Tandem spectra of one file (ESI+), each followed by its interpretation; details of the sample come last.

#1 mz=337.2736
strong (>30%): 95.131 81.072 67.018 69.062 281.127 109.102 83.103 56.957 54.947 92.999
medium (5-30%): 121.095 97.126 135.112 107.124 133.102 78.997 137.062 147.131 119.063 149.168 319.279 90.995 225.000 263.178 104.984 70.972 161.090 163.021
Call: Best ion formula, uncertain: C21H37O3+. Some main peaks are unassigned, so the spectrum may be mixed. RT = 914 s

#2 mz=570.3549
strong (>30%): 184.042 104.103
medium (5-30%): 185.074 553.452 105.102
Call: Composition C30H53NO7P+; not identified further. This scan alone may not settle the call. RT = 913 s

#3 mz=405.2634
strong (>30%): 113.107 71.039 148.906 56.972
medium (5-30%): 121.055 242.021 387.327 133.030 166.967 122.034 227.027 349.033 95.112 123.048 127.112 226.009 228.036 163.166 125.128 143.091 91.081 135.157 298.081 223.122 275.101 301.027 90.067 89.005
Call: Best ion formula, uncertain: C24H37O5+. This scan alone may not settle the call. Some main peaks are unassigned, so the spectrum may be mixed. RT = 913 s

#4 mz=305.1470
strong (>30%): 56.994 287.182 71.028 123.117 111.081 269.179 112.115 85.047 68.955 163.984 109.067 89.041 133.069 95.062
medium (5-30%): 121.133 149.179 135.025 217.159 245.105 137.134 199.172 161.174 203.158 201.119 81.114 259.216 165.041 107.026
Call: Best ion formula, uncertain: C14H22N2NaO4+. Another ion of the same compound would help confirm this. Some main peaks are unassigned, so the spectrum may be mixed. RT = 914 s

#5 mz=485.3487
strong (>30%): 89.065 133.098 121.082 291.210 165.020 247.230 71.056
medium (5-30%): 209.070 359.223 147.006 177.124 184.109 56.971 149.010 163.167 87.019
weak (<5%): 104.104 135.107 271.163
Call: Best ion formula, uncertain: C27H49O7+. This scan alone may not settle the call. Some main peaks are unassigned, so the spectrum may be mixed. RT = 912 s

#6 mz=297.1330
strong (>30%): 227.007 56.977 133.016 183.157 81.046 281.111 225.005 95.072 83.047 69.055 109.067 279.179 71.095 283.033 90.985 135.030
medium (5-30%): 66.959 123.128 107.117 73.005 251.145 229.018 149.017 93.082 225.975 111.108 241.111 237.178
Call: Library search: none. Formula: undetermined. RT = 914 s

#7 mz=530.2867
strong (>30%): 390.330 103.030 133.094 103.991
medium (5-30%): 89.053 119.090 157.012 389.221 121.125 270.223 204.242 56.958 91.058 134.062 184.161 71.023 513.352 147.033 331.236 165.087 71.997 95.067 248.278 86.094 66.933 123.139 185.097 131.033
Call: Composition C26H45NO8P+; not identified further. This scan alone may not settle the call. RT = 913 s

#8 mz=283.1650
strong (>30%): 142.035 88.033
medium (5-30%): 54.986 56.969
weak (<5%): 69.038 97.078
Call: Best ion formula, uncertain: C14H23N2O4+. This scan alone may not settle the call. Some main peaks are unassigned, so the spectrum may be mixed. RT = 912 s

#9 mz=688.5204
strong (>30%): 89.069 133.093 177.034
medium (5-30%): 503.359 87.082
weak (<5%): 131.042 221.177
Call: Best ion formula, uncertain: C34H74NO12+. This scan alone may not settle the call. RT = 913 s

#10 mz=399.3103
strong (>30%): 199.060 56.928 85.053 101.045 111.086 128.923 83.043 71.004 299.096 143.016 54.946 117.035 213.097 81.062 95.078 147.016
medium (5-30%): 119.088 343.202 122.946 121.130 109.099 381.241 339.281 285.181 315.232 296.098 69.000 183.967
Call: Best ion formula, uncertain: C23H43O5+. This scan alone may not settle the call. Some main peaks are unassigned, so the spectrum may be mixed. RT = 914 s

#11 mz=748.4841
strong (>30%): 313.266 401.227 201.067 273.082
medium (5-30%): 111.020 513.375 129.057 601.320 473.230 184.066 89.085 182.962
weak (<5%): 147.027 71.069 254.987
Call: Best ion formula, uncertain: C38H70NO13+. This scan alone may not settle the call. Some main peaks are unassigned, so the spectrum may be mixed. RT = 914 s

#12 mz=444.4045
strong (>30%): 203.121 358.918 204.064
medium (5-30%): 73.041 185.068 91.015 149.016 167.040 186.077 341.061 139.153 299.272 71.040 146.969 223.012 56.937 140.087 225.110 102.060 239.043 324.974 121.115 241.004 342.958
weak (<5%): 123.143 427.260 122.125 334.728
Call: Best ion formula, uncertain: C26H54NO4+. Some main peaks are unassigned, so the spectrum may be mixed. RT = 913 s

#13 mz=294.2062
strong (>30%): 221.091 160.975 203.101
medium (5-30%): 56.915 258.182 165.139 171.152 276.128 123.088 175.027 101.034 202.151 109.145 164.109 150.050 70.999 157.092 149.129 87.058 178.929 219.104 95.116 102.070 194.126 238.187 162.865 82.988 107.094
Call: Best ion formula, uncertain: C17H28NO3+. Some main peaks are unassigned, so the spectrum may be mixed. RT = 913 s

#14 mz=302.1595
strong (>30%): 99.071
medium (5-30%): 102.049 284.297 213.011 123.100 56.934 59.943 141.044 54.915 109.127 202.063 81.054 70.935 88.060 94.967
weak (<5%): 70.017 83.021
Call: Best ion formula, uncertain: C14H24NO6+. Another ion of the same compound would help confirm this. Some main peaks are unassigned, so the spectrum may be mixed. RT = 914 s

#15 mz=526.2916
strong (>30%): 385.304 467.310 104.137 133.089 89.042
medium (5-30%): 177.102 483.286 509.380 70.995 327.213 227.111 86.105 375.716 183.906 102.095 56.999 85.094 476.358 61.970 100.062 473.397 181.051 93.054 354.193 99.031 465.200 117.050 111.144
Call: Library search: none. Formula: undetermined. RT = 912 s

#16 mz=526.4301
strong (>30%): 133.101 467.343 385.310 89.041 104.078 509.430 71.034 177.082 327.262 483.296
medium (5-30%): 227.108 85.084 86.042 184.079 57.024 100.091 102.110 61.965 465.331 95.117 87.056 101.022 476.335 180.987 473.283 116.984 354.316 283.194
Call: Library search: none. Formula: undetermined. RT = 913 s

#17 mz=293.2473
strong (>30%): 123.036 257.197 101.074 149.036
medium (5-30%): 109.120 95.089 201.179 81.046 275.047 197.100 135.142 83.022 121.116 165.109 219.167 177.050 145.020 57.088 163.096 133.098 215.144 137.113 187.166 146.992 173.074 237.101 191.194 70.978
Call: Composition C19H33O2+; not identified further. This scan alone may not settle the call. Some main peaks are unassigned, so the spectrum may be mixed. RT = 913 s

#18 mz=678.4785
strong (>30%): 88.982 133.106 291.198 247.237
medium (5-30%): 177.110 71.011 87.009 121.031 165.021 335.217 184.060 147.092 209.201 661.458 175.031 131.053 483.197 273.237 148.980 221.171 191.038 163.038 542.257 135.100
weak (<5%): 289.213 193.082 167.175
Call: Composition C35H68NO11+; not identified further. This scan alone may not settle the call. Some main peaks are unassigned, so the spectrum may be mixed. RT = 913 s

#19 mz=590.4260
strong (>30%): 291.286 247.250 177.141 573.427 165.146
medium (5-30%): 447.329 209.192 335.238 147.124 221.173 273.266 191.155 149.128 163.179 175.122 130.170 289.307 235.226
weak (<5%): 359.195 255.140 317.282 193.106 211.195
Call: Composition C31H60NO9+; not identified further. This scan alone may not settle the call. Some main peaks are unassigned, so the spectrum may be mixed. RT = 911 s

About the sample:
Organism or sample type: Homo sapiens
Acquired on: Orbitrap Eclipse
Study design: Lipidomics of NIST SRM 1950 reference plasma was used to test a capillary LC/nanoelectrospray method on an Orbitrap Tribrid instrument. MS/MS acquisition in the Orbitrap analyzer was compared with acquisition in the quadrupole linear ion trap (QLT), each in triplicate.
Method: MS/MS in quadrupole linear ion trap
Material: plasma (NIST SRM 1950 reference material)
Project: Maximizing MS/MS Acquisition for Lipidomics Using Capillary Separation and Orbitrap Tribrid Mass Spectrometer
